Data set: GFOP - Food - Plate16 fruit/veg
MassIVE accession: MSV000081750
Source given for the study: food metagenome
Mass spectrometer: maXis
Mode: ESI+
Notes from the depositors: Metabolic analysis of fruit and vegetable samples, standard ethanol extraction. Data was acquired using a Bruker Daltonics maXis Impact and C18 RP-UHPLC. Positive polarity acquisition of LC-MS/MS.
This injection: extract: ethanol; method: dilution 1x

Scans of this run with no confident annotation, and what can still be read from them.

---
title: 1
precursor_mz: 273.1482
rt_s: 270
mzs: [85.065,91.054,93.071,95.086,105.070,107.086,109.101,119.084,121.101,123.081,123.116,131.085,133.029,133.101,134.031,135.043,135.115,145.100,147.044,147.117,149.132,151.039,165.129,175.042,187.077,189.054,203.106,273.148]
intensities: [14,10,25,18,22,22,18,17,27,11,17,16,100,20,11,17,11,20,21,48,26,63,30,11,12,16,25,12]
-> Tentative composition C17H21O3+.
Peak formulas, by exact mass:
  85.065 = C5H9O+
  91.054 = C7H7+
  93.071 = C7H9+
  95.086 = C7H11+
  105.070 = C8H9+
  107.086 = C8H11+
  109.101 = C8H13+
  121.101 = C9H13+
  123.081 = C8H11O+
  131.085 = C10H11+
  133.029 = C8H5O2+
  133.101 = C10H13+
  147.044 = C9H7O2+
  147.117 = C11H15+
  149.132 = C11H17+
  151.039 = C8H7O3+
  189.054 = C11H9O3+ (C6H12 lost)
  203.106 = C13H15O2+ (C4H6O lost)
  273.148 = C17H21O3+ precursor

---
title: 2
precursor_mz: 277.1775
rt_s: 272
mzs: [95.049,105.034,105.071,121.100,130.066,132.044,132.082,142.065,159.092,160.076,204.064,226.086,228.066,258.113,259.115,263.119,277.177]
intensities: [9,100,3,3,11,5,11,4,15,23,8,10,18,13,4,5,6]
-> Low-mass fragments fit 95.049 C6H7O+.

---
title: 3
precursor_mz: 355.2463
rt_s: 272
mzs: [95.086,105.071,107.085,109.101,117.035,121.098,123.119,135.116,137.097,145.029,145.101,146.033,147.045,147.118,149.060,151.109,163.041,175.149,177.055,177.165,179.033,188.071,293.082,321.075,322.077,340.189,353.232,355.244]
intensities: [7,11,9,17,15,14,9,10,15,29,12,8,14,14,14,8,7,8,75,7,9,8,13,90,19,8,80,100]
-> Low-mass fragments fit 145.101 C11H13+, 137.097 C9H13O+, 109.101 C8H13+, 107.085 C8H11+.
